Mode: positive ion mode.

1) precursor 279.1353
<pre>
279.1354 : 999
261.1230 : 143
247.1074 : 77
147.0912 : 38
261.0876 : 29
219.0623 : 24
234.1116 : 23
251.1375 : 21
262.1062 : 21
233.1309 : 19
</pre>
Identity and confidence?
Neutral losses: H2O to 261.1230, CH4O to 247.1074. Formula candidates: C12H24O5P+ 0.59. Top candidate: [M+H]+ of C12H23O5P. Assuming C12H24O5P+: assigned ions: 261.1230 C12H22O4P+, 247.1074 C11H20O4P+. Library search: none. Observed at 169 s.

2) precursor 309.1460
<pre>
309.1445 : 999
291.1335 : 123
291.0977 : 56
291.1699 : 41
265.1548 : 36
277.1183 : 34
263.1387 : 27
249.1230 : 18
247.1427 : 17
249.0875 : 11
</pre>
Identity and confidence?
Neutral losses: H2O to 291.1335, CH4O to 277.1183, CO2 to 265.1548, CH2O2 to 263.1387. No formula scored well. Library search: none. Observed at 170 s.

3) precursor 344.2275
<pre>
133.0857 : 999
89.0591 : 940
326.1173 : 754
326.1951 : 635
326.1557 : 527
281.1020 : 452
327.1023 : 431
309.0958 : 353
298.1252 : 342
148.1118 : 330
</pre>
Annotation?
Ion formula probably C14H34NO8+. Observed at 173 s.

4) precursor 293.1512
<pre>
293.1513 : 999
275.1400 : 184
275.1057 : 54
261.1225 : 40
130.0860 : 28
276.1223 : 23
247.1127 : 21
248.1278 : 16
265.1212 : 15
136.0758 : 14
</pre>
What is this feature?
Neutral losses: H2O to 275.1400. Fragments with one fitting formula: 130.0860 C6H12NO2+. No formula scored well. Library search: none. Observed at 175 s.

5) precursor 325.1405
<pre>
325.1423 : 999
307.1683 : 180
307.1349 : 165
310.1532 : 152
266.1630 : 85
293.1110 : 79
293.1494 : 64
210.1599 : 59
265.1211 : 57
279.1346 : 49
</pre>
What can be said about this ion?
Neutral losses: CH2O2 to 279.1346. No formula scored well. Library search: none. Observed at 177 s.

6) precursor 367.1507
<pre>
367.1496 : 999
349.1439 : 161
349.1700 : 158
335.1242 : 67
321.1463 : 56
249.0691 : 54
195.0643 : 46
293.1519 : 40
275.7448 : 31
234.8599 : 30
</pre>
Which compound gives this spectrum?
Ion formula probably C20H24NaO5+. Observed at 179 s.

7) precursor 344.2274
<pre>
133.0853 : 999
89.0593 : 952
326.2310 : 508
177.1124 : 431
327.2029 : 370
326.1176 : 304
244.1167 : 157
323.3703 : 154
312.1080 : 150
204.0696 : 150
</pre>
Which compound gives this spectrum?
Best structure, with high confidence: heptaethylene glycol, OCCOCCOCCOCCOCCOCCOCCO (C14H30O8, [M+NH4]+). Observed at 184 s.

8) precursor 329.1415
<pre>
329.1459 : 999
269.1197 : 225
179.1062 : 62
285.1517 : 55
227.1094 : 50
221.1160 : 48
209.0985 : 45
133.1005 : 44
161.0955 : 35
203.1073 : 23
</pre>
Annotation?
Neutral losses: CO2 to 285.1517, C2H4O2 to 269.1197. Fragments with one fitting formula: 133.1005 C10H13+. Formula candidates: C16H25O5S+ 0.25. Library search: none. Observed at 185 s.

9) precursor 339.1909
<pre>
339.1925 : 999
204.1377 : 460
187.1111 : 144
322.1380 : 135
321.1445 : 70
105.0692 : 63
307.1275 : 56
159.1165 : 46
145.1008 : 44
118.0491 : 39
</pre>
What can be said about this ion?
Formula candidates: C17H27N2O5+ 0.82. Top candidate: [M+H]+ of C17H26N2O5. Assuming C17H27N2O5+: assigned ions: 204.1377 C13H18NO+, 187.1111 C13H15O+, 159.1165 C12H15+, 145.1008 C11H13+, 118.0491 C4H8NO3+, 105.0692 C8H9+. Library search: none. Observed at 186 s.

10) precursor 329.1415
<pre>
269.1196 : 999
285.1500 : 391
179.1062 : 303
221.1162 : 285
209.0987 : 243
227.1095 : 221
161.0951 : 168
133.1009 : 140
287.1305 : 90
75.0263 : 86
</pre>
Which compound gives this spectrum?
Neutral losses: CO2 to 285.1500, C2H4O2 to 269.1196. Formula candidates: C16H25O5S+ 0.88. Top candidate: [M+H]+ of C16H24O5S. Assuming C16H25O5S+: assigned ions: 287.1305 C14H23O4S+, 285.1500 C15H25O3S+, 269.1196 C14H21O3S+, 227.1095 C12H19O2S+, 221.1162 C13H17O3+, 209.0987 C12H17OS+, 179.1062 C11H15O2+, 161.0951 C11H13O+, 133.1009 C10H13+, 75.0263 C3H7S+. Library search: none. Observed at 187 s.

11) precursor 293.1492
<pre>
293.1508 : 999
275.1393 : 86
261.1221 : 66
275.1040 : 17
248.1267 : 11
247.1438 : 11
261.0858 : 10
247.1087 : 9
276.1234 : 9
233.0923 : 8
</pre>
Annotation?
Neutral losses: CH4O to 261.1221, CH3NO to 248.1267, CH2O2 to 247.1438. No formula scored well. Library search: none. Observed at 188 s.

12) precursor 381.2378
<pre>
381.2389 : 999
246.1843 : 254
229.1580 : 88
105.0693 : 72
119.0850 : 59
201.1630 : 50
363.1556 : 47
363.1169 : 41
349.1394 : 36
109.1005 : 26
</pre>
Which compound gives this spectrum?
Formula candidates: C20H33N2O5+ 0.88. Top candidate: [M+H]+ of C20H32N2O5. Assuming C20H33N2O5+: fragments: 246.1843 C16H24NO+, 229.1580 C16H21O+, 201.1630 C15H21+, 119.0850 C9H11+, 109.1005 C8H13+, 105.0693 C8H9+. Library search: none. Observed at 195 s.

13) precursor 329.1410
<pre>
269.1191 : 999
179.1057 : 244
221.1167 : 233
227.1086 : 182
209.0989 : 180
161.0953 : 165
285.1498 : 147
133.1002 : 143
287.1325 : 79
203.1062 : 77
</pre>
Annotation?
Neutral losses: CO2 to 285.1498, C2H4O2 to 269.1191. Fragments with one fitting formula: 133.1002 C10H13+. Formula candidates: C16H25O5S+ 0.30. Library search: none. Observed at 199 s.

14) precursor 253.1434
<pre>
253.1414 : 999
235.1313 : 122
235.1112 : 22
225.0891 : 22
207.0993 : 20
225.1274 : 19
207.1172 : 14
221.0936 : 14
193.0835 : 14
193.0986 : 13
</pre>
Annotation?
Ion C14H21O4+, likely [M+H]+ of C14H20O4; structure open. Observed at 210 s.

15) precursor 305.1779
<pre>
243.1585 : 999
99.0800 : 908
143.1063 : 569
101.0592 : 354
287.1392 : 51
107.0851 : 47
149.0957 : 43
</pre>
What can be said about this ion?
Formula candidates: C15H29O4S+ 0.72. Top candidate: [M+H]+ of C15H28O4S. Assuming C15H29O4S+: main product ions: 243.1585 C13H23O4+, 149.0957 C10H13O+, 143.1063 C8H15O2+, 107.0851 C8H11+, 101.0592 C5H9O2+, 99.0800 C6H11O+. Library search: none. Observed at 215 s.

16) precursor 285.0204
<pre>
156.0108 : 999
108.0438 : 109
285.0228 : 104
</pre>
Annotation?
[M+H]+ of C10H9ClN4O2S; probably Sulfachloropyridazine, Nc1ccc(S(=O)(=O)Nc2ccc(Cl)nn2)cc1 or a near isomer. Likely class: Benzene and substituted derivatives. Estimated probability 0.90. Observed at 262 s.
Fragment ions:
108.0438 = C6H6NO+ (C4H4ClN3OS lost)
156.0108 = C6H6NO2S+ (C4H4ClN3 lost)
285.0228 = C10H10ClN4O2S+ (precursor)
Possible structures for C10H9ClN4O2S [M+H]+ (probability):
Sulfaclozine, Nc1ccc(S(=O)(=O)Nc2cncc(Cl)n2)cc1 (0.30)
Sulfachloropyridazine, Nc1ccc(S(=O)(=O)Nc2ccc(Cl)nn2)cc1 (0.30)
sulfachlorpyrazine, Nc1ccc(S(=O)(=O)Nc2cnc(Cl)cn2)cc1 (0.05)
something else (0.35)

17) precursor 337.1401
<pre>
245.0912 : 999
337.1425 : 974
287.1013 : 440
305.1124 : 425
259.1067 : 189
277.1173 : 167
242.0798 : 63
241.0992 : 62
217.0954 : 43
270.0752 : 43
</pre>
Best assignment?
Neutral losses: CH4O to 305.1124, C2H4O2 to 277.1173. Formula candidates: C16H21N2O6+ 0.44. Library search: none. Observed at 264 s.

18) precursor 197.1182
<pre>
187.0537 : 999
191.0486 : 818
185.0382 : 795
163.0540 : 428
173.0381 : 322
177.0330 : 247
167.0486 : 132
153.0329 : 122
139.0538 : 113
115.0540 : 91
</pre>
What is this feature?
No formula scored well. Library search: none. Observed at 271 s.

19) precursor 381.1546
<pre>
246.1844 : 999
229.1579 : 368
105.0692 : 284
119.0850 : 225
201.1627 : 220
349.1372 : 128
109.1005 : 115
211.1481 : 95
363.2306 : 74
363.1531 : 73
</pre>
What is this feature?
Fragments with one fitting formula: 119.0850 C9H11+, 109.1005 C8H13+, 105.0692 C8H9+. No formula scored well. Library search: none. Observed at 280 s.

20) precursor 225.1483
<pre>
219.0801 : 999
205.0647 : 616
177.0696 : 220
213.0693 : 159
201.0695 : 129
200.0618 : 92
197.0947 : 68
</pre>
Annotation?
Ion formula probably C13H21O3+. The call may need more than this one scan. Observed at 290 s.

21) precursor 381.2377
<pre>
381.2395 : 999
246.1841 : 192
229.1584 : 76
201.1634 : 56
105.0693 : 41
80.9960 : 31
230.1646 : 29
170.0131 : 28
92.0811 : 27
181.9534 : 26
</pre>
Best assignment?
Fragments with one fitting formula: 105.0693 C8H9+. Formula candidates: C20H33N2O5+ 0.39. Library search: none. Observed at 291 s.

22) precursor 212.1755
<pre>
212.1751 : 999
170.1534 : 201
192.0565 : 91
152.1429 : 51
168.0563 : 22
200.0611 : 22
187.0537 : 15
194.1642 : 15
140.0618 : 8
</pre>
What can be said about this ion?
Ion formula probably C11H22N3O+. Estimated probability 0.63. Observed at 293 s.
Fragment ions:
152.1429 = C10H18N+ (CH4N2O lost)
170.1534 = C10H20NO+ (CH2N2 lost)
194.1642 = C11H20N3+ (H2O lost)
212.1751 = C11H22N3O+ (precursor)

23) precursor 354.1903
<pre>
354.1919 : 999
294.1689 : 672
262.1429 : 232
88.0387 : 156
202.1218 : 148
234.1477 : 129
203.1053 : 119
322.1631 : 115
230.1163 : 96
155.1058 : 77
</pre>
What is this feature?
Neutral losses: CH4O to 322.1631, C2H4O2 to 294.1689. Formula candidates: C18H28NO6+ 0.78. Assuming C18H28NO6+: assigned ions: 322.1631 C17H24NO5+, 294.1689 C16H24NO4+, 262.1429 C15H20NO3+, 234.1477 C14H20NO2+, 203.1053 C13H15O2+, 202.1218 C13H16NO+, 155.1058 C9H15O2+. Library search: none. Observed at 301 s.

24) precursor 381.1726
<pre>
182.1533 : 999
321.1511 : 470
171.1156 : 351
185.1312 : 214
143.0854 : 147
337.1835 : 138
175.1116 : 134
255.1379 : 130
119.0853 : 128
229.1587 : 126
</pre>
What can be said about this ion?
Neutral losses: C2H4O2 to 321.1511. Fragments with one fitting formula: 171.1156 C13H15+, 143.0854 C11H11+, 119.0853 C9H11+. No formula scored well. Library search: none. Observed at 306 s.

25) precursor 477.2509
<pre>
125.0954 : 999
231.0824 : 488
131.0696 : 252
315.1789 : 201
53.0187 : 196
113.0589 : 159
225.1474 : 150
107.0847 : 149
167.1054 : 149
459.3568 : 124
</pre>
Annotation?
Fragments with one fitting formula: 131.0696 C6H11O3+, 125.0954 C8H13O+, 113.0589 C6H9O2+, 107.0847 C8H11+. No formula scored well. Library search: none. Observed at 322 s.

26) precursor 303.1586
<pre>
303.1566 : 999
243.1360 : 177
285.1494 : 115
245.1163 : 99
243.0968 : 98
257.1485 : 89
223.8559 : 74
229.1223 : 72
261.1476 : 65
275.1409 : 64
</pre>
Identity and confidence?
Ion formula C18H23O4+; adduct and structure open. Observed at 332 s.

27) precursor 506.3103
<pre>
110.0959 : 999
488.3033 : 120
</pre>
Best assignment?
Ion formula probably C28H44NO7+. This scan alone may not settle the call. Estimated probability 0.81. Observed at 339 s.
Fragment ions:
110.0959 = C7H12N+

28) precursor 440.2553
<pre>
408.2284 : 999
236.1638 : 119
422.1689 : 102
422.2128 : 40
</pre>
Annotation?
Neutral losses: CH4O to 408.2284. Formula candidates: C23H39NO5P+ 0.51. Top candidate: [M+H]+ of C23H38NO5P. Assuming C23H39NO5P+: fragment formulas: 408.2284 C22H35NO4P+, 236.1638 C14H22NO2+. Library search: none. Observed at 342 s.

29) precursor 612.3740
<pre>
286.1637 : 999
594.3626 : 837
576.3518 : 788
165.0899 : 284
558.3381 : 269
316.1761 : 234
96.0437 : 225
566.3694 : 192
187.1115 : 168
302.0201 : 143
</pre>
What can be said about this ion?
Ion formula probably C32H54NO10+. Estimated probability 0.86. Observed at 346 s.
Fragment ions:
96.0437 = C5H6NO+
165.0899 = C10H13O2+
187.1115 = C13H15O+
286.1637 = C14H24NO5+
576.3518 = C32H50NO8+ (2 H2O lost)
594.3626 = C32H52NO9+ (H2O lost)

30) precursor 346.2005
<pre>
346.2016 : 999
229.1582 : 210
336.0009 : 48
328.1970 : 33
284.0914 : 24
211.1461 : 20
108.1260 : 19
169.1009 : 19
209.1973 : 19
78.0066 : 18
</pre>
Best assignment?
Ion formula probably C20H28NO4+. Estimated probability 0.81. Observed at 348 s.
Fragment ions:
169.1009 = C13H13+ (C7H15NO4 lost)
229.1582 = C16H21O+ (C4H7NO3 lost)
346.2016 = C20H28NO4+ (precursor)

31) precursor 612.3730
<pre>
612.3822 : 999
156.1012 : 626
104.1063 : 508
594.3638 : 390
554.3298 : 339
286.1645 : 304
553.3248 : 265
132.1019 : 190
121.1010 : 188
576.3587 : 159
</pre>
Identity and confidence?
Fragments with one fitting formula: 156.1012 C8H14NO2+, 121.1010 C9H13+, 104.1063 C5H14NO+. Commonly read as 104.1063 (choline), though other structures fit. No formula scored well. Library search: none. Observed at 361 s.

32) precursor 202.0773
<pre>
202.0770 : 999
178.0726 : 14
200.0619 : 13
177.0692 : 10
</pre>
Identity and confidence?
Reads as calcium adduct ion (CaC10H14N2+). Estimated probability 0.77. Observed at 388 s.

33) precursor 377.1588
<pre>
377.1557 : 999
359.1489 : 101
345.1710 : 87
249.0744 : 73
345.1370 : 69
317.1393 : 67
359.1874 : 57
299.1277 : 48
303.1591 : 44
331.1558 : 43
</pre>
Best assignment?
Ion formula C20H25O7+; adduct and structure open. This scan alone may not settle the call. Observed at 396 s.

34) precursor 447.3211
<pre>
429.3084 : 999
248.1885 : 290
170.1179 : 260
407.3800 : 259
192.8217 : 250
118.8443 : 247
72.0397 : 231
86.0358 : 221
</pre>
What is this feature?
Ion formula probably C26H43N2O4+. Observed at 400 s.

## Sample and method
Source given for the study: environmental samples
Mass spectrometer: LTQ Orbitrap Elite
Preparation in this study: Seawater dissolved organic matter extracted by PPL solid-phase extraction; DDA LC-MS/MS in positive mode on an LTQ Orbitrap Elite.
Material: seawater dissolved organic matter
Setting: coastal pier, diel sampling
Method: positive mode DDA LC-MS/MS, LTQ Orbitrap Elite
Extract: PPL solid-phase extraction
Dataset: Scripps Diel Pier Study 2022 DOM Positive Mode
Keywords: DOM, Non-targeted LC-MS/MS, marine, diel
